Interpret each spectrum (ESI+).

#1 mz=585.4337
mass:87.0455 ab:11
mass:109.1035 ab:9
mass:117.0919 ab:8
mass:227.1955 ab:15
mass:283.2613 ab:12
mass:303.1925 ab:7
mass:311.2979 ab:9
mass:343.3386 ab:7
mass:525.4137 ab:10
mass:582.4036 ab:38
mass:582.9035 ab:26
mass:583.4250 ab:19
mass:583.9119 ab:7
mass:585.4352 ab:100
Best ion formula, uncertain: C31H62NaO8+. A better scan would help confirm this. It comes off at 8.6 min.

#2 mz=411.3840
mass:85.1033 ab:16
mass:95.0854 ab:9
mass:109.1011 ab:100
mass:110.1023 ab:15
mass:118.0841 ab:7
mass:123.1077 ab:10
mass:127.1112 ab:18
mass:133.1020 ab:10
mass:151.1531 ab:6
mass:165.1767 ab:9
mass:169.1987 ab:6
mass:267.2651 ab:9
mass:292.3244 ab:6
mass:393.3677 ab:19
The ion is C26H51O3+. A better scan would help confirm this. Confidence 0.91. It comes off at 8.4 min.
Peak formulas, by exact mass: 95.0854 = C7H11+ | 109.1011 = C8H13+ | 127.1112 = C8H15O+
Structure candidates for C26H50O3 [M+H]+, most likely first: 4-(oxolan-2-yl)butan-2-yl octadecanoate, CCCCCCCCCCCCCCCCCC(=O)OC(C)CCC1CCCO1, p=0.07 | 6-(oxiran-2-yl)hexyl octadecanoate, CCCCCCCCCCCCCCCCCC(=O)OCCCCCCC1CO1, p=0.05 | other, p=0.88

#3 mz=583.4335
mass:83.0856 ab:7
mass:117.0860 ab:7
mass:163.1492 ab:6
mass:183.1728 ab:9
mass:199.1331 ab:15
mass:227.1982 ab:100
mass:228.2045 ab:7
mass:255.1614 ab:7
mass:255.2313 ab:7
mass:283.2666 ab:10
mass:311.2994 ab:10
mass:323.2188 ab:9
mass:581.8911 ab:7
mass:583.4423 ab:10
Best ion formula, uncertain: C32H64KO6+. A better scan would help confirm this. Much of the strong signal is not assigned to this ion. It comes off at 8.7 min.

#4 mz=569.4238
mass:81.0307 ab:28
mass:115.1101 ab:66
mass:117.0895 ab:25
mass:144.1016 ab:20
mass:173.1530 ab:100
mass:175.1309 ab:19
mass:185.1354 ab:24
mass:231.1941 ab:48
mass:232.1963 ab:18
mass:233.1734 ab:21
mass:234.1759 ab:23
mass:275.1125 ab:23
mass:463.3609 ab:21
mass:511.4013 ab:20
No confident match or formula. It comes off at 8.5 min.

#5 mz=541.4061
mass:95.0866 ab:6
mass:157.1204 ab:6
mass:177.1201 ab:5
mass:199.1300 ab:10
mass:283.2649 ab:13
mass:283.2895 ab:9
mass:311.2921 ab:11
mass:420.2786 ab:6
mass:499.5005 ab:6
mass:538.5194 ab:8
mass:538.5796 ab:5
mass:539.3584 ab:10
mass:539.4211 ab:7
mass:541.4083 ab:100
Best ion formula, uncertain: C29H58NaO7+. Another ion of the same compound would help confirm this. It comes off at 8.6 min.

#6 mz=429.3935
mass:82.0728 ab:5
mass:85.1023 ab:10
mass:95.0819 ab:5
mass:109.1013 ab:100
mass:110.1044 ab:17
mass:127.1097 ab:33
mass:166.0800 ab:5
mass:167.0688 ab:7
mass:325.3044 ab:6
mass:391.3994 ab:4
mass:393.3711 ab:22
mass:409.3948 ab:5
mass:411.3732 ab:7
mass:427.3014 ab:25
Best ion formula, uncertain: C26H53O4+. A better scan would help confirm this. Confidence 0.81. It comes off at 8.4 min.
Peak formulas, by exact mass: 109.1013 = C8H13+ | 393.3711 = C26H49O2+ loss of 2 H2O

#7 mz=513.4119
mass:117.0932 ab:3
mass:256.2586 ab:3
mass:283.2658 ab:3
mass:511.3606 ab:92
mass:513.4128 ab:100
Best ion formula, uncertain: C28H58NaO6+. Another ion of the same compound would help confirm this. It comes off at 8.5 min.

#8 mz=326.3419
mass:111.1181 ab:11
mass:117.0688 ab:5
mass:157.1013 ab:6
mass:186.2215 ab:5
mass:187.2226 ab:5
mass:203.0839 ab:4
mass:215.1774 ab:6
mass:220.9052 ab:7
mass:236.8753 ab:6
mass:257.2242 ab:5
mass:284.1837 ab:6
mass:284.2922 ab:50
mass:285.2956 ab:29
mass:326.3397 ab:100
The ion is C21H44NO+. A better scan would help confirm this. It comes off at 8.5 min.

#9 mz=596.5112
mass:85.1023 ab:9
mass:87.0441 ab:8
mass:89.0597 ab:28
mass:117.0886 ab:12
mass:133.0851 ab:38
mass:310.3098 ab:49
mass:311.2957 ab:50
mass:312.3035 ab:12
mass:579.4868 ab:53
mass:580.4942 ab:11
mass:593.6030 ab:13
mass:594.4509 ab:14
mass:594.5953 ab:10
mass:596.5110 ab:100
Best ion formula, uncertain: C32H70NO8+. A better scan would help confirm this. Confidence 0.71. It comes off at 8.5 min.
Peak formulas, by exact mass: 87.0441 = C4H7O2+ | 310.3098 = C20H40NO+ | 311.2957 = C20H39O2+ | 596.5110 = precursor

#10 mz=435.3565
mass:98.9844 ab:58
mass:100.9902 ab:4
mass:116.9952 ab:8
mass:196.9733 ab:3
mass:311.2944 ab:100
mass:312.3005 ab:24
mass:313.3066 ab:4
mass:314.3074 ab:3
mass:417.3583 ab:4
The ion is C24H52O4P+. It comes off at 8.3 min.

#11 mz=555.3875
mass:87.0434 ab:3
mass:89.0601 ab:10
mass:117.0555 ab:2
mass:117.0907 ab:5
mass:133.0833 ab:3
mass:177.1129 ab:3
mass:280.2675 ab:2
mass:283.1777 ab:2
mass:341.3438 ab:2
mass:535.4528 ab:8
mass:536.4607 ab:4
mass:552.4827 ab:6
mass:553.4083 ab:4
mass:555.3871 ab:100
Small ions: 89.0601 C4H9O2+, 87.0434 C4H7O2+. It comes off at 8.5 min.

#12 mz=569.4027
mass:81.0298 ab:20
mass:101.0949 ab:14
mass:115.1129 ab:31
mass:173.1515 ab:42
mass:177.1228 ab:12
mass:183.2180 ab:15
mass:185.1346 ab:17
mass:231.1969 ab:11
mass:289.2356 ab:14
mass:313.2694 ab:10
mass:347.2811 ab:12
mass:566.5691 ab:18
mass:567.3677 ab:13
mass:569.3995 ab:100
Best ion formula, uncertain: C30H58NaO8+. A better scan would help confirm this. It comes off at 8.5 min.

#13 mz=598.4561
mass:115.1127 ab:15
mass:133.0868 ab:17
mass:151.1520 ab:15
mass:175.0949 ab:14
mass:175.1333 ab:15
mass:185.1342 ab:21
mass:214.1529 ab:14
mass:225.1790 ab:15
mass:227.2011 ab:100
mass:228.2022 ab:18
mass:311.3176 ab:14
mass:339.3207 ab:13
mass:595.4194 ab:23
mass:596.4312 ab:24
Best ion formula, uncertain: C30H64NO10+. A better scan would help confirm this. It comes off at 8.7 min.

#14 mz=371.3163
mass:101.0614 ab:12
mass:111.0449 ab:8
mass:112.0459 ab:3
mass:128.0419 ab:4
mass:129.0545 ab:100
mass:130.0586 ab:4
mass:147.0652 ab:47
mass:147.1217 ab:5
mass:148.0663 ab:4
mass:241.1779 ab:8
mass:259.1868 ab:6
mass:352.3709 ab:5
The ion is C22H43O4+. A better scan would help confirm this. Confidence 0.94. It comes off at 8.4 min.
Peak formulas, by exact mass: 129.0545 = C6H9O3+ | 147.0652 = C6H11O4+ | 241.1779 = C14H25O3+

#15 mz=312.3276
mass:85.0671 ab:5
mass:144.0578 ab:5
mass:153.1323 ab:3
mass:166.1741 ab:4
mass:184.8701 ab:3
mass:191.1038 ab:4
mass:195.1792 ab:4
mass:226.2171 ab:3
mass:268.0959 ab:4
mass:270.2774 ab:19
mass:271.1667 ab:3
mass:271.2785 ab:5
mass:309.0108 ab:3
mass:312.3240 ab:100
Best ion formula, uncertain: C20H42NO+. A better scan would help confirm this. It comes off at 8.3 min.

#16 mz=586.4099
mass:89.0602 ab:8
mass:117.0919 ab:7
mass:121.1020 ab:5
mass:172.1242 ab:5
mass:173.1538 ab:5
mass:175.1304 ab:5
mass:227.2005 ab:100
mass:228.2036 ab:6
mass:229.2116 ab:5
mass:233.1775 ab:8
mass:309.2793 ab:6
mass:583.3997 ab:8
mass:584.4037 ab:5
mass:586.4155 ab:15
Small ions: 173.1538 C10H21O2+, 89.0602 C4H9O2+. Formula candidates: C35H56NO6+ (49% of fragment height). It comes off at 8.7 min.

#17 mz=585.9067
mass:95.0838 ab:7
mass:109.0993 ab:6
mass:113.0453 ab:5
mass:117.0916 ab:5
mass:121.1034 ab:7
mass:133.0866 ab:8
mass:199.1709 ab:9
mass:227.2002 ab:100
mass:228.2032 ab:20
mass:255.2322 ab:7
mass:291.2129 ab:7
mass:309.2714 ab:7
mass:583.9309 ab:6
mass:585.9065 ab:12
Small ions: 117.0916 C6H13O2+. It comes off at 8.7 min.

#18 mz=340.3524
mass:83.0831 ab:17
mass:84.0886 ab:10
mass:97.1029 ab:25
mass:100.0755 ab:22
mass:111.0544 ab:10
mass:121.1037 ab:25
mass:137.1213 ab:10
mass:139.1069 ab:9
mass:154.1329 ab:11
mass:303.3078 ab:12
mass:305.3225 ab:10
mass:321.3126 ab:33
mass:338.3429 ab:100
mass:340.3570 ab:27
Small ions: 111.0544 C5H7N2O+. It comes off at 8.5 min.

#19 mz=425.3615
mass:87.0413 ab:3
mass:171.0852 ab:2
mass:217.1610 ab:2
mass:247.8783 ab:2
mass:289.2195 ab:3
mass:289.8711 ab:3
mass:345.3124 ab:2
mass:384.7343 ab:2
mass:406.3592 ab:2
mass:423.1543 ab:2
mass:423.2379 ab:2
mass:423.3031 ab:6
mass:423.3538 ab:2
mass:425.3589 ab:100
Best ion formula, uncertain: C26H49O4+. A better scan would help confirm this. It comes off at 8.6 min.

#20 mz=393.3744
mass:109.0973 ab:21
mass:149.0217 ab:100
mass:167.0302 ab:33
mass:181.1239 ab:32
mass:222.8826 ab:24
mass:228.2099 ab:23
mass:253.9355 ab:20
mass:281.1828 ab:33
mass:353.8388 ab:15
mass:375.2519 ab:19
Best ion formula, uncertain: C26H49O2+. A better scan would help confirm this. It comes off at 8.4 min.

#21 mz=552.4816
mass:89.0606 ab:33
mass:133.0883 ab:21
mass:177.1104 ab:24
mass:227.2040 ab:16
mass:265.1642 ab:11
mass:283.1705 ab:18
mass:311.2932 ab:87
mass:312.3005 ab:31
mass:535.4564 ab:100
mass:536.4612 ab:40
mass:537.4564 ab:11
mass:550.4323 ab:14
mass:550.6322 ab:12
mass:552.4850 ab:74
The ion is C30H66NO7+. It comes off at 8.5 min.

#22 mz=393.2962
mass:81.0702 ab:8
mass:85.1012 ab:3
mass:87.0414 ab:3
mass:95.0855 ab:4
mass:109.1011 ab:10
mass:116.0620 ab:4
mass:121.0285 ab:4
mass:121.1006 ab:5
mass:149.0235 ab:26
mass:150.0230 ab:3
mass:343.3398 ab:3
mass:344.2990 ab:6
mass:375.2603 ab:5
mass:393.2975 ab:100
Best ion formula, uncertain: C22H42NaO4+. A better scan would help confirm this. It comes off at 8.4 min.

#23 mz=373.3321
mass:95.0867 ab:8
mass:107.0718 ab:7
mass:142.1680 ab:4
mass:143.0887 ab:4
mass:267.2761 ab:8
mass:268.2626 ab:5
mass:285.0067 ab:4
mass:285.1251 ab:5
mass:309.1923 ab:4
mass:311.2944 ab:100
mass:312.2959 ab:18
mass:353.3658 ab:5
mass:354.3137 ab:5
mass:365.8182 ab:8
Likely formula C22H44O4 ([M+H]+, ion C22H45O4+). Confidence 0.72. It comes off at 8.3 min.
Peak formulas, by exact mass: 311.2944 = C20H39O2+ loss of C2H6O2
Structure candidates for C22H44O4 [M+H]+, most likely first: 2-(2-hydroxyethoxy)ethyl octadecanoate, CCCCCCCCCCCCCCCCCC(=O)OCCOCCO, p=0.42 | 2-(2-hydroxyethoxy)ethyl 16-methylheptadecanoate, CC(C)CCCCCCCCCCCCCCC(=O)OCCOCCO, p=0.11 | 2-(2-hydroxyethoxy)ethyl 2-octyldecanoate, CCCCCCCCC(CCCCCCCC)C(=O)OCCOCCO, p=0.05 | other, p=0.42

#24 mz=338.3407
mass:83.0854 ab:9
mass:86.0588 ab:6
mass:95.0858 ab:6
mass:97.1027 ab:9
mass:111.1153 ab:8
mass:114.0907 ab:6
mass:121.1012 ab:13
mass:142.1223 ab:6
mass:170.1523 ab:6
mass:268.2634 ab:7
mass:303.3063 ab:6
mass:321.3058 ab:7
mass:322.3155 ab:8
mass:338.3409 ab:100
Probably FA 22:1 amide, C22H43NO, as [M+H]+. It comes off at 8.5 min.

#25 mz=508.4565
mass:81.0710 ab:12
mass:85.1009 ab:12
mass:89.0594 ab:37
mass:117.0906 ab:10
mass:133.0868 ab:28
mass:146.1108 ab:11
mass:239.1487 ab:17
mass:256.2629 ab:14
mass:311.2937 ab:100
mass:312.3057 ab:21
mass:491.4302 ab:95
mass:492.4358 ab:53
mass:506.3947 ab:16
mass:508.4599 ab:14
The ion is C28H62NO6+. A better scan would help confirm this. It comes off at 8.6 min.

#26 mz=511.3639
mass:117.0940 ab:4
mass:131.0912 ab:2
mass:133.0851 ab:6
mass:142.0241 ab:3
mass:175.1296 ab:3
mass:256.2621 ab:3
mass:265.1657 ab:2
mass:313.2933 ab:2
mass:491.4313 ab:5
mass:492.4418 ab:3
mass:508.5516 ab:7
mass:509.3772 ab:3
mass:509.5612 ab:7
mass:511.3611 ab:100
No annotation. It comes off at 8.5 min.

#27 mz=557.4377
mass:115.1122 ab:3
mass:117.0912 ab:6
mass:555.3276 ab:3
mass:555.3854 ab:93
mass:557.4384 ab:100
Best ion formula, uncertain: C30H62NaO7+. Another ion of the same compound would help confirm this. It comes off at 8.5 min.

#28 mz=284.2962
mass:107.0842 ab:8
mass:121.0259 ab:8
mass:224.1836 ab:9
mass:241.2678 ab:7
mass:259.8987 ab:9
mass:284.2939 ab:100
Best ion formula, uncertain: C18H38NO+. A better scan would help confirm this. It comes off at 8.4 min.

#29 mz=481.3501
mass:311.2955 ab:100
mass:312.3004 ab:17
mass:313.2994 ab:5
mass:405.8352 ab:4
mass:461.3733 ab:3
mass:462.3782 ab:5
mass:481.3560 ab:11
Best ion formula, uncertain: C26H50NaO6+. Another ion of the same compound would help confirm this. Confidence 0.56. It comes off at 8.3 min.
Peak formulas, by exact mass: 311.2955 = C20H39O2+

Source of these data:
Sample origin: Homo sapiens
Acquired on: maXis impact HD
Method: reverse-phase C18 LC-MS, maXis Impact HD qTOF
Material: stool (fecal swab)
Extract: 90% ethanol-water
Study: American Gut Phase 1 - Metabolomics
MassIVE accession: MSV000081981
